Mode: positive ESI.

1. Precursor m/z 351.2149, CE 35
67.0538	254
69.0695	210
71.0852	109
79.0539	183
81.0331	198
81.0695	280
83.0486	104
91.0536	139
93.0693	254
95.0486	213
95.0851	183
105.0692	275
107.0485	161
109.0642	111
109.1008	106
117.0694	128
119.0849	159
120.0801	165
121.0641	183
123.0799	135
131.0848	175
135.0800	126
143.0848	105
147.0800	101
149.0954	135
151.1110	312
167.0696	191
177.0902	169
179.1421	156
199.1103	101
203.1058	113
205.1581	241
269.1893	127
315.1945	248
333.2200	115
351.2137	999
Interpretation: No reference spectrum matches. No formula scored well. Neutral losses: 2 H2O to 315.1945, C6H10O4 to 205.1581. RT 2.6 min.

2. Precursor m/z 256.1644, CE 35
55.0540	30
70.0647	90	C4H8N+ (C8H14N2O3 lost)
72.0803	65	C4H10N+ (C8H12N2O3 lost)
81.0694	26
89.0592	999
93.0695	31
95.0853	26
98.0595	298	C5H8NO+ (C7H14N2O2 lost)
109.0641	30
126.0543	91	C6H8NO2+ (C6H14N2O lost)
129.1017	47	C6H13N2O+ (C6H9NO2 lost)
133.0853	504
139.0861	42	C7H11N2O+ (C5H11NO2 lost)
151.0958	76
167.0807	24
175.1112	34
177.1115	82
192.1375	41
195.1220	26
207.0205	21
210.1475	27
211.1330	33
211.1433	91	C11H19N2O2+ (CH3NO lost)
220.1324	37
238.1430	116
239.1481	425
256.1682	23
Interpretation: Ion formula probably C12H22N3O3+. Class: Carboxylic acids and derivatives. The spectrum may be mixed. RT 2.6 min.

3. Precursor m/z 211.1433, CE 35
55.0174	210	C3H3O+ (C8H16N2O lost)
55.0539	393	C4H7+ (C7H12N2O2 lost)
67.0538	540	C5H7+ (C6H12N2O2 lost)
69.0695	227	C5H9+ (C6H10N2O2 lost)
70.0647	488	C4H8N+ (C7H11NO2 lost)
71.0488	181	C4H7O+ (C7H12N2O lost)
79.0538	609	C6H7+ (C5H12N2O2 lost)
81.0330	343	C5H5O+ (C6H14N2O lost)
81.0694	999	C6H9+ (C5H10N2O2 lost)
83.0488	355	C5H7O+ (C6H12N2O lost)
83.0851	178	C6H11+ (C5H8N2O2 lost)
91.0537	742	C7H7+ (C4H12N2O2 lost)
93.0693	283	C7H9+ (C4H10N2O2 lost)
95.0487	308	C6H7O+ (C5H12N2O lost)
95.0850	274	C7H11+ (C4H8N2O2 lost)
97.0643	198	C6H9O+ (C5H10N2O lost)
98.0595	909	C5H8NO+ (C6H11NO lost)
105.0693	505	C8H9+ (C3H10N2O2 lost)
107.0850	165	C8H11+ (C3H8N2O2 lost)
109.0643	190	C7H9O+ (C4H10N2O lost)
109.1007	111	C8H13+ (C3H6N2O2 lost)
119.0849	386	C9H11+ (C2H8N2O2 lost)
121.1006	148	C9H13+ (C2H6N2O2 lost)
123.1163	150	C9H15+ (C2H4N2O2 lost)
125.0598	99	C7H9O2+ (C4H10N2 lost)
129.0692	286	C10H9+ (CH10N2O2 lost)
131.0850	126	C10H11+ (CH8N2O2 lost)
133.1007	407	C10H13+ (CH6N2O2 lost)
147.1161	543
149.0954	100	C10H13O+ (CH6N2O lost)
151.1112	137	C10H15O+ (CH4N2O lost)
157.1005	184
165.1267	132
175.1110	276
193.0964	188
193.1217	129
Interpretation: Ion formula probably C11H19N2O2+. The spectrum may be mixed. RT 2.6 min.

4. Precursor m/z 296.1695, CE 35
59.0487	148	C3H7O+
62.9897	39
67.0539	60	C5H7+
87.0435	482	C4H7O2+
89.0592	369	C4H9O2+
92.0178	48
93.0697	60	C7H9+
95.0852	48	C7H11+
103.0384	999	C4H7O3+ (C8H19NO4 lost)
103.0747	63	C5H11O2+ (C7H15NO5 lost)
107.0846	50	C8H11+ (C4H15NO7 lost)
120.0790	40
131.0697	232	C6H11O3+ (C6H15NO4 lost)
133.0852	185	C6H13O3+ (C6H13NO4 lost)
147.0643	128	C6H11O4+ (C6H15NO3 lost)
163.0956	70	C7H15O4+ (C5H11NO3 lost)
175.0957	123	C8H15O4+ (C4H11NO3 lost)
177.1114	106	C8H17O4+ (C4H9NO3 lost)
191.0905	63	C8H15O5+ (C4H11NO2 lost)
198.2002	39
251.1479	158	C11H23O6+ (CH3NO lost)
269.1584	49	C11H25O7+ (HCN lost)
275.0285	41
278.1741	160
278.2177	64
279.1431	160	C12H23O7+ (NH3 lost)
Interpretation: [M+NH4]+ of C12H22O7; best candidate, uncertain: 1,4,7,10,13,16-hexaoxacyclooctadecan-2-one, O=C1COCCOCCOCCOCCOCCO1. RT 2.5 min.
Candidates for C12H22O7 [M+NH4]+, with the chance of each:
0.64 1,4,7,10,13,16-hexaoxacyclooctadecan-2-one, O=C1COCCOCCOCCOCCOCCO1
0.36 none of these

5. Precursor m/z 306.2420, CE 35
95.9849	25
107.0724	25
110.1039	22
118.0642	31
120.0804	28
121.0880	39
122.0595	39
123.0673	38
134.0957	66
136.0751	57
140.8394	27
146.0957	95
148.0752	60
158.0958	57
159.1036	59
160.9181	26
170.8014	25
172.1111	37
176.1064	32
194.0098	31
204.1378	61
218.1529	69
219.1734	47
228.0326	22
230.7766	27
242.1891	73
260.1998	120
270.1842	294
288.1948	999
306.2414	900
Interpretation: The ion is C19H32NO2+. A better scan would help confirm this. The spectrum may be mixed. RT 2.6 min.

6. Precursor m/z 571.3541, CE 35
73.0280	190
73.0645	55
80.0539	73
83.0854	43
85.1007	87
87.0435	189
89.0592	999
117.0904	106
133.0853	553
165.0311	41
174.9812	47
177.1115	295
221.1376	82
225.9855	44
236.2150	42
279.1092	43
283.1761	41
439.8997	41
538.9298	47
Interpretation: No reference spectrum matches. No formula scored well. RT 2.4 min.

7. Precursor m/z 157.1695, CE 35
57.0696	178	C4H9+ (C5H12N2 lost)
72.0803	240	C4H10N+ (C5H11N lost)
79.0170	141
101.1068	146	C5H13N2+ (C4H8 lost)
129.1011	207
138.1270	149
140.1428	161	C9H18N+ (NH3 lost)
157.1692	999	precursor
Interpretation: Ion C9H21N2+, likely [M+H]+ of C9H20N2; structure open. RT 2.7 min.

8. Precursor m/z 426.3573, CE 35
67.0539	121	C5H7+
69.0696	180	C5H9+
70.0647	173	C4H8N+
72.9284	106
74.0233	244	C2H4NO2+
79.0539	131	C6H7+
81.0694	330	C6H9+
83.0852	246	C6H11+
86.0960	253	C5H12N+
91.0537	121	C7H7+
93.0694	190	C7H9+
95.0852	172	C7H11+
100.0749	108	C5H10NO+
100.1115	365	C6H14N+
105.0693	999	C8H9+
115.1224	151
135.1164	115	C10H15+
146.1169	304	C7H16NO2+
166.0525	453
201.2533	98
222.8496	110
224.2366	147	C15H30N+
238.2520	116	C16H32N+ (C9H16O4 lost)
252.1950	118	C15H26NO2+ (C10H22O2 lost)
295.2256	173	C18H31O3+ (C7H17NO lost)
310.2759	143
326.9583	101
355.2635	200
356.8799	119
362.2681	613
408.3462	240	C25H46NO3+ (H2O lost)
426.3566	947	precursor
Interpretation: The ion is C25H48NO4+. Class: Fatty Acyls. A better scan would help confirm this. The spectrum may be mixed. RT 2.6 min.

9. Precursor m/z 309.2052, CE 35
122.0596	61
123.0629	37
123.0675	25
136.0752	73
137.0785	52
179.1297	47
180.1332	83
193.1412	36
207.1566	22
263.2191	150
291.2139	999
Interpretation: The ion is C18H29O4+. A better scan would help confirm this. The spectrum may be mixed. RT 2.5 min.

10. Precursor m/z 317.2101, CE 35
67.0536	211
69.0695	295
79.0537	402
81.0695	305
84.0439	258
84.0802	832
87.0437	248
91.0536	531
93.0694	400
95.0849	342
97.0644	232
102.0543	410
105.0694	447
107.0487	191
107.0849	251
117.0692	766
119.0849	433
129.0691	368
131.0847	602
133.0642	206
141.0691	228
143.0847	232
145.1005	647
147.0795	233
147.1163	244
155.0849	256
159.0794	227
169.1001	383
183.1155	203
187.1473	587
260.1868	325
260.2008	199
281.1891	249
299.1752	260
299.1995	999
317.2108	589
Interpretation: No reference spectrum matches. No formula scored well. Neutral losses: H2O to 299.1995, 2 H2O to 281.1891. RT 2.6 min.

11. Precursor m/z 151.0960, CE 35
89.0593	999	C4H9O2+ (piece *CCOCCO)
100.0753	24
130.0857	25
151.0960	21	precursor
Interpretation: Likely Triethylene glycol, OCCOCCOCCO (C6H14O4, [M+H]+). Class: Organooxygen compounds. RT 2.7 min.
Candidates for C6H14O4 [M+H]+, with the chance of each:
0.81 Triethylene glycol, OCCOCCOCCO
0.19 none of these

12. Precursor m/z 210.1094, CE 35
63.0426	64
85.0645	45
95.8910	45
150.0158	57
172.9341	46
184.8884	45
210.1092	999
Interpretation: The ion is C9H17NNaO3+. This ion alone may not settle the call. RT 2.5 min.

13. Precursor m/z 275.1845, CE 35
57.0332	49	C3H5O+
67.0538	234	C5H7+
69.0695	143	C5H9+
79.0537	207	C6H7+ (C8H20O5 lost)
81.0694	373	C6H9+ (C8H18O5 lost)
85.0643	81	C5H9O+ (C9H18O4 lost)
91.0537	185	C7H7+ (C7H20O5 lost)
93.0694	226	C7H9+ (C7H18O5 lost)
95.0850	351	C7H11+ (C7H16O5 lost)
97.0642	105	C6H9O+ (C8H18O4 lost)
105.0693	288	C8H9+ (C6H18O5 lost)
107.0849	157	C8H11+ (C6H16O5 lost)
109.0642	57	C7H9O+ (C7H18O4 lost)
109.1007	72	C8H13+ (C6H14O5 lost)
119.0849	249	C9H11+ (C5H16O5 lost)
121.1006	206	C9H13+ (C5H14O5 lost)
129.0539	80	C6H9O3+ (C8H18O2 lost)
131.0848	65	C10H11+ (C4H16O5 lost)
133.1005	192	C10H13+ (C4H14O5 lost)
135.1161	112	C10H15+ (C4H12O5 lost)
145.1006	57	C11H13+ (C3H14O5 lost)
147.1161	89	C11H15+ (C3H12O5 lost)
160.0624	94
161.0703	121
161.1317	430	C12H17+ (C2H10O5 lost)
173.0701	176
175.1470	69	C13H19+ (CH8O5 lost)
179.1423	171	C12H19O+ (C2H8O4 lost)
185.1317	80	C14H17+ (H10O5 lost)
197.1527	96	C12H21O2+ (C2H6O3 lost)
197.1722	197
203.1421	74	C14H19O+ (H8O4 lost)
221.1526	247	C14H21O2+ (3 H2O lost)
229.1327	356
239.1631	108	C14H23O3+ (2 H2O lost)
257.1274	999
Interpretation: Ion C14H27O5+, likely [M+H]+ of C14H26O5; structure open. RT 2.4 min.

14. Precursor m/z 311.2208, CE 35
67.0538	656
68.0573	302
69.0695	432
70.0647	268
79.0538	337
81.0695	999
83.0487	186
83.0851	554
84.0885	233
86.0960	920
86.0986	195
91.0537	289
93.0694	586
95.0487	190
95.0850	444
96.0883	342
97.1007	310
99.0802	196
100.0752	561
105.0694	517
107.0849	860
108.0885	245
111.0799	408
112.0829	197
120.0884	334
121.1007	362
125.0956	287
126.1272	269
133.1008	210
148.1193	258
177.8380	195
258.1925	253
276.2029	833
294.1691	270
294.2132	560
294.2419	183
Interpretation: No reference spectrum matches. No formula scored well. RT 2.6 min.

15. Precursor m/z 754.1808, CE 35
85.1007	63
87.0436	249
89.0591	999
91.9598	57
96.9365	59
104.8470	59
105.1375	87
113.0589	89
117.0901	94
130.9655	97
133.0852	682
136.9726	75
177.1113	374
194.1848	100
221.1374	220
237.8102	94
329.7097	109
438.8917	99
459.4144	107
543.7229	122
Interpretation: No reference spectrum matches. Ranked ion formulas (unconfirmed): C32H36NO20+ 0.35. RT 2.4 min.

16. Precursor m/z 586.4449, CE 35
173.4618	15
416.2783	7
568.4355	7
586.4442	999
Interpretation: Ion formula probably C36H60NO5+. A better scan would help confirm this. RT 2.4 min.

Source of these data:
Sample origin: Homo sapiens
Instrument: Obitrap ID-X Tribrid
Clinical group: deceased body donor
Decomposition stage: Skeletonised
Time: 872 days post-mortem
Material: tibial bone
Method: HILIC, positive ESI, metabolomics
Study: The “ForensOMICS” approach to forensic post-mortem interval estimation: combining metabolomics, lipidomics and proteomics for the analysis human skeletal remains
